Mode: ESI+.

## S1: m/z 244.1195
strong (>30%): 86.0970 [C5H12N+] 180.1017 [C10H14NO2+ loss of CH2O2 + H2O] 196.1079 226.1068
medium (5-30%): 70.0657 [C4H8N+] 72.0816 [C4H10N+] 84.0813 [C5H10N+] 111.0274 144.9865 196.0591 244.1183 [C11H18NO5+ precursor]
ID: C11H18NO5+; most likely C11H17NO5 as [M+H]+. No structure assigned. RT 1.6 min.

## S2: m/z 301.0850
strong (>30%): 184.0427 [C8H10NO2S+] 301.0838 [C12H17N2O5S+ precursor]
medium (5-30%): 70.0658 [C4H8N+] 84.0816 [C5H10N+] 86.0972 [C5H12N+] 115.0218 [C5H7OS+] 124.0749 126.0552 [C6H8NO2+] 140.0701 [C7H10NO2+] 142.0866 [C7H12NO2+] 166.1172 241.1544
weak (<5%): 278.3447
ID: Ion formula probably C12H17N2O5S+. RT 1.6 min.

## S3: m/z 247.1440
strong (>30%): 147.0914 [C9H11N2+] 156.0810 [C11H10N+ loss of C3H9NO2] 247.1446 [C14H19N2O2+ precursor]
medium (5-30%): 84.0814 [C5H10N+] 86.0969 [C5H12N+] 144.0811 [C10H10N+] 157.0853 162.0552 [C9H8NO2+ loss of C5H11N] 168.0808 [C12H10N+ loss of C2H9NO2] 170.0600 [C11H8NO+ loss of C3H11NO] 174.0913 [C11H12NO+ loss of C3H7NO] 186.1487 188.0703 [C11H10NO2+ loss of C3H9N] 230.0809
ID: Ion formula probably C14H19N2O2+. RT 1.6 min.

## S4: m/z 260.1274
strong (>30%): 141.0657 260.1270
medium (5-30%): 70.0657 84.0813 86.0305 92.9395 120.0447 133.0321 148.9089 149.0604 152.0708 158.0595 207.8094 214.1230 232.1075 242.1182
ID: Losses from the precursor: H2O to 242.1182, CH2O2 to 214.1230. Fragments with one fitting formula: 152.0708 C8H10NO2+, 84.0813 C5H10N+, 70.0657 C4H8N+. RT 1.6 min.

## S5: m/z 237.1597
strong (>30%): 237.1594 [C13H21N2O2+ precursor]
medium (5-30%): 84.0813 [C5H10N+] 120.0812 [C8H10N+] 137.1080 [C8H13N2+]
weak (<5%): 70.0656 [C4H8N+] 70.0935 139.9184 209.2417
ID: Tentatively Levodropropizine, OCC(O)CN1CCN(c2ccccc2)CC1 (C13H20N2O2, [M+H]+). RT 1.6 min.
Candidates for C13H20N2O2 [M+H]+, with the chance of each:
56% Levodropropizine, OCC(O)CN1CCN(c2ccccc2)CC1
44% not listed

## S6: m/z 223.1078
strong (>30%): 163.1228 223.1075 [C11H15N2O3+ precursor]
medium (5-30%): 54.9237 84.0814 [C5H10N+] 101.0598 [C5H9O2+] 123.0555 [C6H7N2O+] 177.0549 [C10H9O3+ loss of CH6N2] 180.1020 [C10H14NO2+ loss of HNCO] 195.0652 205.0470
ID: Tentatively 5-(3-carbamoylpyridin-1-ium-1-yl)pentanoic acid, NC(=O)c1ccc[n+](CCCCC(=O)O)c1 (C11H15N2O3, [M]+). RT 1.6 min.
Candidates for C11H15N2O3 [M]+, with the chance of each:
68% 5-(3-carbamoylpyridin-1-ium-1-yl)pentanoic acid, NC(=O)c1ccc[n+](CCCCC(=O)O)c1
32% not listed

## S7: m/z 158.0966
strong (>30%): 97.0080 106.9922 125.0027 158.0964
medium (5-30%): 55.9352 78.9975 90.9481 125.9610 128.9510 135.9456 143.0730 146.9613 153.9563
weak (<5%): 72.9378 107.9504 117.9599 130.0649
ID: The ion is C11H12N+. May be an in-source fragment. Much of the strong signal is not assigned to this ion. RT 1.8 min.

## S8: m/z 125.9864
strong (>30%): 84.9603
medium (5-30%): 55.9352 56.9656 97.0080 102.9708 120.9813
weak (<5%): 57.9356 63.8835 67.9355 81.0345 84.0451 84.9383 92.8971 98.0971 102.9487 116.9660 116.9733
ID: Reads as calcium adduct ion (CaC3H4NO2+). RT 1.6 min.

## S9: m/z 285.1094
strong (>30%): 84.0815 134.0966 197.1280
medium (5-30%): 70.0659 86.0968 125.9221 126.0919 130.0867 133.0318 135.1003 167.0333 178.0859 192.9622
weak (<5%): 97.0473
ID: Fragments with one fitting formula: 134.0966 C9H12N+, 130.0867 C6H12NO2+, 126.0919 C7H12NO+, 86.0968 C5H12N+, 84.0815 C5H10N+. RT 1.7 min.

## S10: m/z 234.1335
strong (>30%): 104.0710 [C4H10NO2+]
medium (5-30%): 85.0654 [C5H9O+] 87.0447 [C4H7O2+] 88.0397 [C3H6NO2+] 90.0555 [C3H8NO2+] 130.0504 [C5H8NO3+] 184.0968 [C9H14NO3+ loss of CH6O2] 202.1075 [C9H16NO4+ loss of CH4O] 216.1234 [C10H18NO4+ loss of H2O] 234.1303
weak (<5%): 57.0708 67.0553 69.0706 72.0451 81.0630 82.0143 84.0813 86.0969 95.0494 103.0759 [C5H11O2+] 105.0742 116.0347 124.0760 [C7H10NO+] 132.1008 142.0871 186.0765 198.1128 [C10H16NO3+ loss of 2 H2O]
ID: Tentatively Methyl pantothenate, COC(=O)CCNC(=O)C(O)C(C)(C)CO (C10H19NO5, [M+H]+). Likely class: Carboxylic acids and derivatives. RT 1.5 min.
Candidates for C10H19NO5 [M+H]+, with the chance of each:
65% Methyl pantothenate, COC(=O)CCNC(=O)C(O)C(C)(C)CO
35% not listed

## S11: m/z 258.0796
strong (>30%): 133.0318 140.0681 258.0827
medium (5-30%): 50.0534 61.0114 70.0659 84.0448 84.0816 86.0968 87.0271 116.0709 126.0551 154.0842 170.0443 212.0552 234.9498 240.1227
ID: Fragments with one fitting formula: 126.0551 C6H8NO2+, 116.0709 C5H10NO2+, 86.0968 C5H12N+, 84.0448 C4H6NO+. RT 1.7 min.

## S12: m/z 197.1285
strong (>30%): 84.0813 [C5H10N+] 134.0965 [C9H12N+ loss of CH5NO2] 174.9852
medium (5-30%): 68.0502 [C4H6N+] 71.0397 108.0807 [C7H10N+ loss of C3H7NO2] 130.0862 [C6H12NO2+ loss of C4H5N] 137.0598 [C8H9O2+ loss of C2H8N2] 161.8794 179.0701 180.1024 [C10H14NO2+ loss of NH3] 197.1284 [C10H17N2O2+ precursor]
ID: Tentatively alpha-Amino-1H-pyrrole-1-hexanoic acid, NC(CCCCn1cccc1)C(=O)O (C10H16N2O2, [M+H]+). Likely class: Carboxylic acids and derivatives. RT 1.8 min.
Candidates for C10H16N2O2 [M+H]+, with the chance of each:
70% alpha-Amino-1H-pyrrole-1-hexanoic acid, NC(CCCCn1cccc1)C(=O)O
30% not listed

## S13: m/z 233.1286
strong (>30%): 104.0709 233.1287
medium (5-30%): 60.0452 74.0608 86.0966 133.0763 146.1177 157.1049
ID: Fragments with one fitting formula: 133.0763 C8H9N2+, 86.0966 C5H12N+. RT 1.7 min.

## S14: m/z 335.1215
strong (>30%): 335.1220 [C14H20N2NaO6+ precursor]
medium (5-30%): 70.0657 [C4H8N+] 84.0813 [C5H10N+] 97.0337 127.0389 [C6H7O3+] 162.0552 [C9H8NO2+] 275.1003 [C12H16N2NaO4+ loss of C2H4O2]
weak (<5%): 54.0238
ID: Ion formula probably C14H20N2NaO6+. This ion alone may not settle the call. RT 1.6 min.

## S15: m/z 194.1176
strong (>30%): 135.0441 [C8H7O2+ loss of C3H9N] 194.1174 [C11H16NO2+ precursor]
medium (5-30%): 58.0659 [C3H8N+] 188.9253
weak (<5%): 54.0115 55.0547 77.0418 84.9596 107.0494 [C7H7O+ loss of C4H9NO] 136.0472 171.1205
ID: Tentatively (4-carboxyphenyl)methyl-trimethylazanium, C[N+](C)(C)Cc1ccc(C(=O)O)cc1 (C11H16NO2, [M]+). RT 1.6 min.
Candidates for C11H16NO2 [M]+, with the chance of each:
56% (4-carboxyphenyl)methyl-trimethylazanium, C[N+](C)(C)Cc1ccc(C(=O)O)cc1
6% (3-carboxyphenyl)methyl-trimethylazanium, C[N+](C)(C)Cc1cccc(C(=O)O)c1
38% not listed

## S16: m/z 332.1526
strong (>30%): 125.0600 [C7H9O2+] 138.0915 [C8H12NO+] 156.1019 [C8H14NO2+] 332.1529 [C15H26NO5S+ precursor]
medium (5-30%): 56.0504 [C3H6N+] 70.0658 [C4H8N+] 73.0112 [C3H5S+] 84.0813 [C5H10N+] 95.0496 [C6H7O+] 97.0651 [C6H9O+] 101.0601 [C5H9O2+] 110.0970 [C7H12N+] 112.0758 [C6H10NO+] 130.0867 [C6H12NO2+] 172.0789 [C8H14NOS+] 208.1011 [C8H18NO3S+]
weak (<5%): 74.9040 155.1756 157.1055 160.1838 197.0623
ID: Ion formula probably C15H26NO5S+. RT 1.8 min.

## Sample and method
Sample origin: Rattus norvegicus
Mass spectrometer: Q Exactive
Study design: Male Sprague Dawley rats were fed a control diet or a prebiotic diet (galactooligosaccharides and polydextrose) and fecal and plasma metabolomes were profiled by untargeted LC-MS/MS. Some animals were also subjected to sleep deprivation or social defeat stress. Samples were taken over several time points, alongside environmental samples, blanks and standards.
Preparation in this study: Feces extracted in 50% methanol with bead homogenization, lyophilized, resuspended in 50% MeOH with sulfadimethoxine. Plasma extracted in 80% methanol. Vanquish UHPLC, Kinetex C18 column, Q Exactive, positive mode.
Extract: methanol-water methanol-water (1:1)
Method: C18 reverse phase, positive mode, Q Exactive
Latitude and longitude as deposited: 42.06 N, 87.67 W
Strain: Sprague Dawley
Material: feces
Treatment: prebiotic diet (GOS and polydextrose)
Time: time point 1
Project: ONR Primary - Stool and Plasma
Repository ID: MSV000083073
